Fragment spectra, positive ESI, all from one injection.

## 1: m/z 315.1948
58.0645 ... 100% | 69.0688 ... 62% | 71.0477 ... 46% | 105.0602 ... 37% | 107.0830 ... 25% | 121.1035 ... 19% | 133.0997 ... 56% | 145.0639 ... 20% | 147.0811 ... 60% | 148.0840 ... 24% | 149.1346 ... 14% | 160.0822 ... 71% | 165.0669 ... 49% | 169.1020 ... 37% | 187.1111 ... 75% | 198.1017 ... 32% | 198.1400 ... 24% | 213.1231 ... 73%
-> Best ion formula, uncertain: C20H27O3+. This scan alone may not settle the call. Much of the strong signal is not assigned to this ion. Elutes at 6.5 min.

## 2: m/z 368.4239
57.0700 ... 52% (C4H9+) | 58.0649 ... 34% (C3H8N+) | 60.0809 ... 100% (C3H10N+) | 81.0691 ... 24% | 113.9789 ... 5% | 235.9433 ... 5% | 261.8335 ... 16% | 266.8726 ... 15% | 368.4259 ... 93% (precursor)
-> Likely formula C25H54N ([M]+, ion C25H54N+). Elutes at 6.7 min.
Structure candidates for C25H54N [M]+, most likely first: docosyl(trimethyl)azanium, CCCCCCCCCCCCCCCCCCCCCC[N+](C)(C)C 44%; something else 56%

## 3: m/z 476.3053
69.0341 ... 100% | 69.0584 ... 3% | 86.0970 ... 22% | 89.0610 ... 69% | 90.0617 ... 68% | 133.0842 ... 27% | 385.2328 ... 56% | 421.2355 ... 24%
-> Best ion formula, uncertain: C20H46NO11+. Elutes at 6.5 min.

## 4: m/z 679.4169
71.0858 ... 5% (C5H11+) | 89.0605 ... 12% | 361.1985 ... 6% (C19H30NaO5+) | 581.2344 ... 1% | 617.2679 ... 1% | 679.4155 ... 100% (precursor)
-> [M+Na]+ of C39H60O8; best candidate, uncertain: CC(C)(C)c1cc(CCC(=O)OCC(CO)(CO)COC(=O)CCc2cc(C(C)(C)C)c(O)c(C(C)(C)C)c2)cc(C(C)(C)C)c1O. Another ion of the same compound would help confirm this. Elutes at 6.7 min.

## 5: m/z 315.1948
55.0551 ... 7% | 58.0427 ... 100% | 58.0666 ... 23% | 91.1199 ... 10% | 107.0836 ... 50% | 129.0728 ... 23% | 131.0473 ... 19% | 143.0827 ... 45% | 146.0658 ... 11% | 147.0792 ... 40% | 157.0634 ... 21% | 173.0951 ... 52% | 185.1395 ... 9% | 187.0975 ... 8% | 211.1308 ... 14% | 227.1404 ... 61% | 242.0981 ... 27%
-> Composition C20H27O3+; not identified further. This scan alone may not settle the call. Much of the strong signal is not assigned to this ion. Elutes at 6.6 min.

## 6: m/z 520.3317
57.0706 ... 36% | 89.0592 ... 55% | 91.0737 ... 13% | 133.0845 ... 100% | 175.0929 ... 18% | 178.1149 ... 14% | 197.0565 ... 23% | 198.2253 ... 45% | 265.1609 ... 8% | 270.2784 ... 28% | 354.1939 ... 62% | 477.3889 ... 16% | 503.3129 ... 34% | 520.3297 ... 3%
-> Composition C22H50NO12+; not identified further. Elutes at 6.5 min.

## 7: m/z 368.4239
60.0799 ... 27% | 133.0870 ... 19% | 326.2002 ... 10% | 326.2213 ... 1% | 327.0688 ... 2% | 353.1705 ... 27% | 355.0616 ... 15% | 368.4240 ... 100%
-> Composition C25H54N+; not identified further. This scan alone may not settle the call. Elutes at 6.7 min.

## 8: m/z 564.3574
57.0703 ... 42% (C4H9+) | 70.0717 ... 95% | 73.0289 ... 100% (C3H5O2+) | 87.0435 ... 81% (C4H7O2+) | 89.0572 ... 98% | 304.7517 ... 17% | 538.5758 ... 3%
-> Likely dodecaethylene glycol, OCCOCCOCCOCCOCCOCCOCCOCCOCCOCCOCCOCCO (C24H50O13, [M+NH4]+). Elutes at 6.5 min.
Structure candidates for C24H50O13 [M+NH4]+, most likely first: dodecaethylene glycol, OCCOCCOCCOCCOCCOCCOCCOCCOCCOCCOCCOCCO 75%; something else 25%

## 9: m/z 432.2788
133.0853 ... 100% (C6H13O3+) | 170.1548 ... 8% (C10H20NO+) | 175.0992 ... 14% (C11H13NO+•) | 176.0941 ... 3% | 177.1103 ... 18% | 371.1405 ... 17% | 387.1073 ... 6% | 415.2502 ... 18%
-> [M+NH4]+ of C18H38O10; best candidate, uncertain: Nonaethylene glycol, OCCOCCOCCOCCOCCOCCOCCOCCOCCO. This scan alone may not settle the call. Elutes at 6.5 min.
Structure candidates for C18H38O10 [M+NH4]+, most likely first: Nonaethylene glycol, OCCOCCOCCOCCOCCOCCOCCOCCOCCO 67%; something else 33%

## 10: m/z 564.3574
57.0704 ... 55% (C4H9+) | 71.0851 ... 49% (C5H11+) | 87.0435 ... 12% (C4H7O2+) | 89.0590 ... 100% (C4H9O2+ from *CCOCCO) | 89.0848 ... 2% | 90.0644 ... 44% | 99.0437 ... 20% (C5H7O2+) | 133.0834 ... 10% | 467.0807 ... 6%
-> Likely dodecaethylene glycol, OCCOCCOCCOCCOCCOCCOCCOCCOCCOCCOCCOCCO (C24H50O13, [M+NH4]+). Elutes at 6.6 min.
Structure candidates for C24H50O13 [M+NH4]+, most likely first: dodecaethylene glycol, OCCOCCOCCOCCOCCOCCOCCOCCOCCOCCOCCOCCO 71%; something else 29%

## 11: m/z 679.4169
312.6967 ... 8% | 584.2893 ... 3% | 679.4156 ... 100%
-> Best ion formula, uncertain: C39H60NaO8+. Another ion of the same compound would help confirm this. Elutes at 6.7 min.

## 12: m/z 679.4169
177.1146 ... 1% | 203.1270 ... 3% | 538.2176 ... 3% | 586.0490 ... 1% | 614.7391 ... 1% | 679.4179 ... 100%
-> Best ion formula, uncertain: C39H60NaO8+. Another ion of the same compound would help confirm this. Elutes at 6.7 min.

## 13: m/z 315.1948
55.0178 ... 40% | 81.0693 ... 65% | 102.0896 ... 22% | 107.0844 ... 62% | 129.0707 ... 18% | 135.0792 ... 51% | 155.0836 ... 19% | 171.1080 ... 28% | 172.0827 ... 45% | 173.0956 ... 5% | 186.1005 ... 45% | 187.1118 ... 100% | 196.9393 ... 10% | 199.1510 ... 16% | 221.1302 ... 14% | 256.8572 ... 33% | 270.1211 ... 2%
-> Best ion formula, uncertain: C20H27O3+. Elutes at 6.7 min.

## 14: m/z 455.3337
135.0796 ... 28% (C9H11O+) | 177.1247 ... 19% (C10H18NaO+) | 213.0497 ... 16% | 287.1463 ... 6% (C12H24NaO6+) | 413.8071 ... 8% | 438.4016 ... 7% | 455.3326 ... 100% (precursor)
-> Best ion formula, uncertain: C24H48NaO6+. Elutes at 6.6 min.

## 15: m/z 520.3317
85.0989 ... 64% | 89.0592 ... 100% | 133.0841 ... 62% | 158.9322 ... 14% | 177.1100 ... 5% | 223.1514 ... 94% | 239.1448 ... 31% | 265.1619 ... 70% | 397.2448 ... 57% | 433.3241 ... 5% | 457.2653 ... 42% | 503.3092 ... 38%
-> Likely undecaethylene glycol, OCCOCCOCCOCCOCCOCCOCCOCCOCCOCCOCCO (C22H46O12, [M+NH4]+). Much of the strong signal is not assigned to this ion. Elutes at 6.6 min.

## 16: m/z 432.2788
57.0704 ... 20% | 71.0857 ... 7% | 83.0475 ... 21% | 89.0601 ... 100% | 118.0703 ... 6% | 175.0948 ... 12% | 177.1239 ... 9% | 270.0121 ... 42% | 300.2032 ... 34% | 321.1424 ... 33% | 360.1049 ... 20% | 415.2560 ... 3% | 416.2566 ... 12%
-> Fragments with one fitting formula: 89.0601 C4H9O2+, 71.0857 C5H11+, 57.0704 C4H9+. Formula: undetermined. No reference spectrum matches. Elutes at 6.6 min.

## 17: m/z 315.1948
69.0699 ... 18% (C5H9+) | 81.0684 ... 36% | 105.0455 ... 41% | 105.0674 ... 3% | 109.0999 ... 34% | 111.0783 ... 23% | 135.1168 ... 32% (C10H15+) | 157.0655 ... 51% (C11H9O+) | 187.1111 ... 100% (C13H15O+) | 218.1257 ... 12% | 241.1822 ... 30% | 252.1844 ... 13% | 261.1473 ... 16% (C16H21O3+ loss of C4H6) | 269.1824 ... 9% | 274.1482 ... 5% | 315.1954 ... 16% (precursor)
-> Best ion formula, uncertain: C20H27O3+. Elutes at 6.5 min.
Structure candidates for C20H26O3 [M+H]+, most likely first: CC(C)c1ccc2c(c1)C(=O)CC1C(C)(C(=O)O)CCCC21C 7%; COc1ccc2c(c1)CCC1(C=O)C2CCC2(C)CC(O)CC21 5%; Taxodione, CC(C)C1=CC2=CC(=O)C3C(C)(C)CCCC3(C)C2=C(O)C1=O 3%; something else 85%

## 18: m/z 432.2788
71.0855 ... 3% | 89.0597 ... 100% (C4H9O2+) | 103.0401 ... 13% | 133.0833 ... 6% | 204.1147 ... 5% | 254.8364 ... 55% | 363.1719 ... 19%
-> [M+NH4]+ of C18H38O10; best candidate, uncertain: Nonaethylene glycol, OCCOCCOCCOCCOCCOCCOCCOCCOCCO. This scan alone may not settle the call. Elutes at 6.5 min.
Structure candidates for C18H38O10 [M+NH4]+, most likely first: Nonaethylene glycol, OCCOCCOCCOCCOCCOCCOCCOCCOCCO 69%; something else 31%

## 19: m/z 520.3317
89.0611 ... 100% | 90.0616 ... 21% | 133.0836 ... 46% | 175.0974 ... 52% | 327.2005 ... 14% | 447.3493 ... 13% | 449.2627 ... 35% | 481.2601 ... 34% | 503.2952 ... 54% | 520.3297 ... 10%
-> Best ion formula, uncertain: C22H50NO12+. Elutes at 6.6 min.

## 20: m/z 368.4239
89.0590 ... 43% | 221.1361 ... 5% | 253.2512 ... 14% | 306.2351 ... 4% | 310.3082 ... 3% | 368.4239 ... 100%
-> Composition C25H54N+; not identified further. This scan alone may not settle the call. Elutes at 6.7 min.

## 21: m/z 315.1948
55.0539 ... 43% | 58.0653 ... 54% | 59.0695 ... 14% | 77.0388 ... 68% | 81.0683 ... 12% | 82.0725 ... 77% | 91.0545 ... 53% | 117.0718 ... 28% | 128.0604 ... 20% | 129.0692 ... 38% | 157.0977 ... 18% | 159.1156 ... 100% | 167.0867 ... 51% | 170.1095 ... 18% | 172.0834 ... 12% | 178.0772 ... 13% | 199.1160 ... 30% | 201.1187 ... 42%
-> Best ion formula, uncertain: C20H27O3+. Elutes at 6.5 min.

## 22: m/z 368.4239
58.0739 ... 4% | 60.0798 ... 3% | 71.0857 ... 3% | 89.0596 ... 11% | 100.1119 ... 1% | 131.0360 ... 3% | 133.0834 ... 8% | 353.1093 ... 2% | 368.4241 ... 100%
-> Composition C25H54N+; not identified further. This scan alone may not settle the call. Elutes at 6.7 min.

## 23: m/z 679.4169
73.0280 ... 100% (C3H5O2+) | 163.1097 ... 66% (C9H16NaO+) | 219.1768 ... 60% | 305.0936 ... 26% | 661.3704 ... 55% | 679.4194 ... 53% (precursor)
-> Likely formula C39H60O8 ([M+Na]+, ion C39H60NaO8+). Another ion of the same compound would help confirm this. Elutes at 6.7 min.

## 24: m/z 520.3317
58.0414 ... 67% | 89.0599 ... 100% (C4H9O2+ from *CCOCCO) | 117.0873 ... 27% | 505.2918 ... 5% | 505.9091 ... 19%
-> Likely undecaethylene glycol, OCCOCCOCCOCCOCCOCCOCCOCCOCCOCCOCCO (C22H46O12, [M+NH4]+). This scan alone may not settle the call. Elutes at 6.7 min.
Structure candidates for C22H46O12 [M+NH4]+, most likely first: undecaethylene glycol, OCCOCCOCCOCCOCCOCCOCCOCCOCCOCCOCCO 90%; something else 10%

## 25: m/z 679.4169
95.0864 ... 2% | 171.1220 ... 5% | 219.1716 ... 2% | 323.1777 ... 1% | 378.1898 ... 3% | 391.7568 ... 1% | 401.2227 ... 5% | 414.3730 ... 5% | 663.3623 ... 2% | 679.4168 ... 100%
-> Best ion formula, uncertain: C39H60NaO8+. Another ion of the same compound would help confirm this. Elutes at 6.7 min.

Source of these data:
MS platform: 6545 Q-TOF LC/MS
Method: Agilent 6545 Q-TOF LC/MS
Run type: blank
Study: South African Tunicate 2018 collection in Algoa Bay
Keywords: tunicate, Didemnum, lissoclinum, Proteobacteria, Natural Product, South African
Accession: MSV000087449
